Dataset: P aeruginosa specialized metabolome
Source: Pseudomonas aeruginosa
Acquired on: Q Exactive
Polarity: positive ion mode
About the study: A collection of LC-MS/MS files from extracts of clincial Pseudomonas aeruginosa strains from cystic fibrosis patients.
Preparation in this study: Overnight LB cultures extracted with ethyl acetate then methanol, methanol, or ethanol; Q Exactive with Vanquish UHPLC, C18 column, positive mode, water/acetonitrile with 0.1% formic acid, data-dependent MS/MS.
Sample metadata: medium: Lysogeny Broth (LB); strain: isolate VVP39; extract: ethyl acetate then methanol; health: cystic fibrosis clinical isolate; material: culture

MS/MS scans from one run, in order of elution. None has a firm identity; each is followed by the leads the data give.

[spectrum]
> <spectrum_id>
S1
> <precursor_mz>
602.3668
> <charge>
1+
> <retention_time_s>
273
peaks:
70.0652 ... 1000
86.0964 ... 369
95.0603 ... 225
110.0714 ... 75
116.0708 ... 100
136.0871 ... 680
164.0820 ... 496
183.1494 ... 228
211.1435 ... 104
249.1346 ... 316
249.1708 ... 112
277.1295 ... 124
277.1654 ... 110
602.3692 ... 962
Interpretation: Fragments with one fitting formula: 136.0871 C7H10N3+, 116.0708 C5H10NO2+, 110.0714 C5H8N3+, 95.0603 C5H7N2+, 86.0964 C5H12N+, 70.0652 C4H8N+. Possible markers: 86.0964 (leucine or isoleucine immonium), 70.0652 (proline immonium).

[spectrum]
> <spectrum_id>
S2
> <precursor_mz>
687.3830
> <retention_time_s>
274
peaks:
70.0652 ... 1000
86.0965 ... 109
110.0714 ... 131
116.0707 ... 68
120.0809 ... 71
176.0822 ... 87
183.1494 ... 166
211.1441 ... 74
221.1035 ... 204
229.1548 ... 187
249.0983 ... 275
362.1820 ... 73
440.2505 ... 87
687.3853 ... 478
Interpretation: Likely formula C33H50N8O8 ([M+H]+, ion C33H51N8O8+). This scan alone may not settle the call. (p = 0.87).
Peak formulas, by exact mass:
  687.3853 C33H51N8O8+ precursor
  440.2505 C20H34N5O6+
  249.0983 C11H13N4O3+
  229.1548 C11H21N2O3+
  221.1035 C10H13N4O2+
  211.1441 C11H19N2O2+
  183.1494 C10H19N2O+
  176.0822 C9H10N3O+
  120.0809 C8H10N+
  116.0707 C5H10NO2+
  110.0714 C5H8N3+
  86.0965 C5H12N+
  70.0652 C4H8N+

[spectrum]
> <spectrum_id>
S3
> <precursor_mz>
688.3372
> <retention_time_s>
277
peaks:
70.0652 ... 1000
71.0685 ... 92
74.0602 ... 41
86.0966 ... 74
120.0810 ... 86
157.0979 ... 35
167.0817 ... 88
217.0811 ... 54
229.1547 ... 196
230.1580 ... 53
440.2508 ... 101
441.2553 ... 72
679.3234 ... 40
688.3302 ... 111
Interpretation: Fragments with one fitting formula: 167.0817 C8H11N2O2+, 120.0810 C8H10N+, 86.0966 C5H12N+, 70.0652 C4H8N+. Possible markers: 70.0652 (proline immonium).

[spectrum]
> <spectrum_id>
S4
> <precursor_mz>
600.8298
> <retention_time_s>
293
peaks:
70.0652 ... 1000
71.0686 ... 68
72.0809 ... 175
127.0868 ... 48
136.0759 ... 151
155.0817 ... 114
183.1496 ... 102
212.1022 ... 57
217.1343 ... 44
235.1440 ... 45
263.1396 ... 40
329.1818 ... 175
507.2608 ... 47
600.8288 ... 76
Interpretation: Fragments with one fitting formula: 155.0817 C7H11N2O2+, 136.0759 C8H10NO+, 72.0809 C4H10N+, 70.0652 C4H8N+. Possible markers: 136.0759 (tyrosine immonium), 70.0652 (proline immonium).

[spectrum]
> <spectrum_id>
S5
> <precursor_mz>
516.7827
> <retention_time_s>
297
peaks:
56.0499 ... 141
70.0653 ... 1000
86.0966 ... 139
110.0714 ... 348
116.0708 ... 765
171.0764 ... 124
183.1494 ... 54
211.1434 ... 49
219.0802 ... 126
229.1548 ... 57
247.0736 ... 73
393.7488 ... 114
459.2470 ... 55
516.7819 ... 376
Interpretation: Fragments with one fitting formula: 171.0764 C7H11N2O3+, 116.0708 C5H10NO2+, 110.0714 C5H8N3+, 86.0966 C5H12N+, 70.0653 C4H8N+, 56.0499 C3H6N+. Possible markers: 110.0714 (histidine immonium), 70.0653 (proline immonium).

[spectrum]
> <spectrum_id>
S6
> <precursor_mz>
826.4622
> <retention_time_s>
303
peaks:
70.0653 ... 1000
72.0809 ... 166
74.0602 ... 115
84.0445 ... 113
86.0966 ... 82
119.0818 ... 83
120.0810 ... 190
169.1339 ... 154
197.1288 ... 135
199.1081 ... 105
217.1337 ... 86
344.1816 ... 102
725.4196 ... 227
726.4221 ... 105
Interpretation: Fragments with one fitting formula: 169.1339 C9H17N2O+, 120.0810 C8H10N+, 119.0818 C4H11N2O2+, 86.0966 C5H12N+, 84.0445 C4H6NO+, 74.0602 C3H8NO+, 72.0809 C4H10N+, 70.0653 C4H8N+. Possible markers: 120.0810 (phenylalanine immonium), 70.0653 (proline immonium).

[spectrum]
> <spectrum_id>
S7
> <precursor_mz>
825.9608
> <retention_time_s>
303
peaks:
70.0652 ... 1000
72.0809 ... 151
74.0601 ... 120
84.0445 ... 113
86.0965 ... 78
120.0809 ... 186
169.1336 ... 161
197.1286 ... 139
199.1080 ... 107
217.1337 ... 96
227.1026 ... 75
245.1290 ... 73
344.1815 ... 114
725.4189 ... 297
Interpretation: Fragments with one fitting formula: 169.1336 C9H17N2O+, 120.0809 C8H10N+, 86.0965 C5H12N+, 84.0445 C4H6NO+, 74.0601 C3H8NO+, 72.0809 C4H10N+, 70.0652 C4H8N+. Possible markers: 120.0809 (phenylalanine immonium), 70.0652 (proline immonium).

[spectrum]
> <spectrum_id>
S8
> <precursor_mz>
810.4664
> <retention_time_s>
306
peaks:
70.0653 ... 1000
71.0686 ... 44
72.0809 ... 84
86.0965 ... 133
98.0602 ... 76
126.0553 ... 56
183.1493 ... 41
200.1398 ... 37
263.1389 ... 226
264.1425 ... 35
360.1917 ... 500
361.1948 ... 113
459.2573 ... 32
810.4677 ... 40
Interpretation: Fragments with one fitting formula: 126.0553 C6H8NO2+, 98.0602 C5H8NO+, 86.0965 C5H12N+, 72.0809 C4H10N+, 70.0653 C4H8N+. Possible markers: 70.0653 (proline immonium).
